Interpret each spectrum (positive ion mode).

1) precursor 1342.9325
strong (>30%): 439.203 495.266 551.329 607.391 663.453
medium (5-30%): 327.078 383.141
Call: The ion is C84H130NO8P2+. Another ion of the same compound would help confirm this. Much of the strong signal is not assigned to this ion. tR 6.1 min.

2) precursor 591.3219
strong (>30%): 278.190 [C20H24N+]
medium (5-30%): 89.060 91.054 [C7H7+] 105.070 [C8H9+] 117.070 [C9H9+] 233.133 [C18H17+]
weak (<5%): 133.086 191.086
Call: Ion formula probably C38H43N2O4+. Estimated probability 0.71. tR 6.1 min.

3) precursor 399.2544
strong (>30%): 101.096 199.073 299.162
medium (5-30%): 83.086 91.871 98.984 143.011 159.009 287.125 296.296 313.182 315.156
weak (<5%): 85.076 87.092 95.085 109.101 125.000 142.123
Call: Ion formula probably C25H35O4+. This scan alone may not settle the call. tR 6.2 min.

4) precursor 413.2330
strong (>30%): 301.109 [C12H22NaO5S+] 413.233 [precursor]
medium (5-30%): 109.101 [C8H13+] 115.075 [C6H11O2+] 123.042 [C5H8NaO2+] 188.983 [C4H6NaO5S+] 242.095
weak (<5%): 95.086 [C7H11+] 119.086 [C9H11+] 123.081 [C8H11O+] 157.098 164.031 206.246 223.095 [C10H16NaO4+] 303.374
Call: Ion formula probably C20H38NaO5S+. Estimated probability 0.73. tR 6.3 min.
Structure candidates for C20H38O5S [M+Na]+, most likely first: CCCCC(CC)COC(=O)CS(=O)CC(=O)OCC(CC)CCCC (in silico) (11%); other (89%)

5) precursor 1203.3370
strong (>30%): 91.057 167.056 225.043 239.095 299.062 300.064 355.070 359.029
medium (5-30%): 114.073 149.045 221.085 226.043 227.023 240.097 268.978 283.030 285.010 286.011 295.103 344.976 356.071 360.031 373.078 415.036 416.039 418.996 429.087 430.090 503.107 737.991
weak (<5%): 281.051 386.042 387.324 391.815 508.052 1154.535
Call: Reads as siloxane background ion. Estimated probability 0.95. tR 6.3 min.

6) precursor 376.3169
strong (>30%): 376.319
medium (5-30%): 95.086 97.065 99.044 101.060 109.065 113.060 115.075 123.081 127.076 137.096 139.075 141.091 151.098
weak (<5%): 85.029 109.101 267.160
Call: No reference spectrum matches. No formula scored well. Small ions: 151.098 C7H11N4+, 141.091 C8H13O2+, 137.096 C9H13O+, 123.081 C8H11O+, 115.075 C6H11O2+, 113.060 C6H9O2+, 109.101 C8H13+, 109.065 C7H9O+, 101.060 C5H9O2+, 99.044 C5H7O2+, 97.065 C6H9O+, 95.086 C7H11+, 85.029 C4H5O2+. tR 6.3 min.

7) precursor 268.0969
strong (>30%): 268.097 [precursor]
medium (5-30%): 184.112 [C13H14N+ loss of C3O3] 212.107 [C14H14NO+ loss of C2O2]
weak (<5%): 81.071 89.060 110.072 121.103 133.086 149.083 185.082 186.077 195.123 199.098 200.092 223.118 226.108 227.105 240.102 [C15H14NO2+ loss of CO] 245.047 251.105
Call: The ion is C16H14NO3+. Estimated probability 0.99. tR 6.4 min.
Structure candidates for C16H15NO4 [M+H-H2O]+, most likely first: Coumarin 343, O=C(O)c1cc2cc3c4c(c2oc1=O)CCCN4CCC3 (30%); other (70%)

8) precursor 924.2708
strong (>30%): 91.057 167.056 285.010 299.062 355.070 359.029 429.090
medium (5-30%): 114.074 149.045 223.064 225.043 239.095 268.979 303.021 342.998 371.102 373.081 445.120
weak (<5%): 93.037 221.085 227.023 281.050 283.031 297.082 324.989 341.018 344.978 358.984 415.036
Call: Reads as siloxane background ion. Estimated probability 0.95. tR 6.4 min.

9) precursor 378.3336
strong (>30%): 378.335 [precursor]
medium (5-30%): 87.044 [C4H7O2+] 151.097 337.124
weak (<5%): 83.086 [C6H11+] 85.029 [C4H5O2+] 85.101 [C6H13+] 89.060 93.070 [C7H9+] 95.086 [C7H11+] 97.065 [C6H9O+] 99.044 [C5H7O2+] 101.060 [C5H9O2+] 108.084 109.065 [C7H9O+] 111.080 [C7H11O+] 115.075 [C6H11O2+] 123.081 [C8H11O+] 179.091 179.106 209.244 259.151 336.120 352.958 356.849
Call: Ion C22H45NNaO2+, likely [M+Na]+ of C22H45NO2; structure open. Another ion of the same compound would help confirm this. Estimated probability 0.84. tR 6.5 min.

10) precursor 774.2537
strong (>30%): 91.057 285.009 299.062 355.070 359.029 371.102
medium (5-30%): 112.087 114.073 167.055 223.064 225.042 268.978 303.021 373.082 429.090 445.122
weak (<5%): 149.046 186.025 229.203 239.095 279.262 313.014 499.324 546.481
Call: Reads as siloxane background ion. Estimated probability 0.95. tR 6.6 min.

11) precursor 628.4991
strong (>30%): 89.060 [C4H9O2+] 133.086 [C6H13O3+]
medium (5-30%): 83.086 [C6H11+] 85.101 [C6H13+] 87.044 [C4H7O2+] 91.057 97.101 [C7H13+] 117.091 [C6H13O2+] 177.112 [C8H17O4+] 225.045 285.011 299.062 355.071 611.473 [C32H67O10+ loss of NH3]
weak (<5%): 78.968 109.087 130.087 137.134 173.196 223.063 267.846 268.981 285.280 [C18H37O2+] 329.302 507.489
Call: Tentatively CCCCCCCCCCCCCCOCCOCCOCCOCCOCCOCCOCCOCCOCCO or a related isomer (C32H66O10, [M+NH4]+). Likely class: Organooxygen compounds. Estimated probability 0.60. tR 6.6 min.
Structure candidates for C32H66O10 [M+NH4]+, most likely first: CCCCCCCCCCCCCCOCCOCCOCCOCCOCCOCCOCCOCCOCCO (60%); other (40%)

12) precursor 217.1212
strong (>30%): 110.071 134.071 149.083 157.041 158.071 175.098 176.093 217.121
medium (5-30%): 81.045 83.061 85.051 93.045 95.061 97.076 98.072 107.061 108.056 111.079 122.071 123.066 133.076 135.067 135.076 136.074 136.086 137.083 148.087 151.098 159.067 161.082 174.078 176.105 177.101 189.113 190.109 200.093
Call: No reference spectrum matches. No formula scored well. Small ions: 174.078 C8H8N5+, 161.082 C8H9N4+, 158.071 C9H8N3+, 135.067 C6H7N4+, 134.071 C7H8N3+, 123.066 C5H7N4+, 122.071 C6H8N3+, 110.071 C5H8N3+, 108.056 C5H6N3+, 98.072 C4H8N3+, 97.076 C5H9N2+, 95.061 C5H7N2+, 83.061 C4H7N2+, 81.045 C4H5N2+. Possible markers: 110.071 (histidine immonium). tR 6.8 min.

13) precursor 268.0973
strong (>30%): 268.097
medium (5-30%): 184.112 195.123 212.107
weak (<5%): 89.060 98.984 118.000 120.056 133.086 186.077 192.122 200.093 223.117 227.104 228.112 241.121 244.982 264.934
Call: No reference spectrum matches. No formula scored well. Small ions: 120.056 C6H6N3+, 89.060 C4H9O2+. Possible markers: 89.060 (polyethylene glycol unit). tR 6.8 min.

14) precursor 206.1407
strong (>30%): 97.076 [C5H9N2+] 112.087 [C5H10N3+ loss of C5H6N2] 122.071 [C6H8N3+ loss of C4H8N2] 124.087 [C6H10N3+ loss of C4H6N2] 148.087 [C8H10N3+ loss of C2H6N2] 163.098 [C8H11N4+ loss of C2H5N] 164.093 [C7H10N5+ loss of C3H6] 165.077 165.114 [C8H13N4+ loss of C2H3N] 189.114 [C10H13N4+ loss of NH3] 191.143 206.141 [precursor]
medium (5-30%): 83.061 [C4H7N2+] 85.076 [C4H9N2+] 95.060 [C5H7N2+] 98.071 [C4H8N3+] 109.076 [C6H9N2+ loss of C4H7N3] 110.072 [C5H8N3+ loss of C5H8N2] 111.079 111.092 [C6H11N2+ loss of C4H5N3] 121.076 [C7H9N2+ loss of C3H7N3] 123.066 [C5H7N4+ loss of C5H9N] 123.092 [C7H11N2+ loss of C3H5N3] 126.103 [C6H12N3+ loss of C4H4N2] 136.087 [C7H10N3+ loss of C3H6N2] 137.082 [C6H9N4+ loss of C4H7N] 138.103 [C7H12N3+ loss of C3H4N2] 150.103 [C8H12N3+ loss of C2H4N2] 151.098 [C7H11N4+ loss of C3H5N] 162.103 [C9H12N3+ loss of CH4N2] 164.081 164.106 [C8H12N4+•] 164.118 [C9H14N3+ loss of CH2N2] 166.121 [C8H14N4+•] 177.113 179.130 [C9H15N4+ loss of HCN]
Call: The ion is C10H16N5+. Estimated probability 0.97. tR 6.8 min.

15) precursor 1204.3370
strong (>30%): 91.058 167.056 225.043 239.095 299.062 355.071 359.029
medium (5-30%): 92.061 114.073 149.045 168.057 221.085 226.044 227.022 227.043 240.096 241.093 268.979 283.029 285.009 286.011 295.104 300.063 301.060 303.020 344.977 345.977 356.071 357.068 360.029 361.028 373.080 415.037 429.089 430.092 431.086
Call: Reads as siloxane background ion. Estimated probability 0.95. tR 6.9 min.

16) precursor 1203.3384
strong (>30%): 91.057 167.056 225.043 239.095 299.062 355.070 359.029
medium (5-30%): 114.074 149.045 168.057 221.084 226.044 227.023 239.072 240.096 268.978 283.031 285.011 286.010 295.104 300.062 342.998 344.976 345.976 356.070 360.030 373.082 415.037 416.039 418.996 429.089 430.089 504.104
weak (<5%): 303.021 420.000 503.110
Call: Reads as siloxane background ion. Estimated probability 0.95. tR 6.9 min.

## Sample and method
MS platform: Q Exactive
Run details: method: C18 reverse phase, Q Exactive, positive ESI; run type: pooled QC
Title: Lab ETNP 2017 and 2018
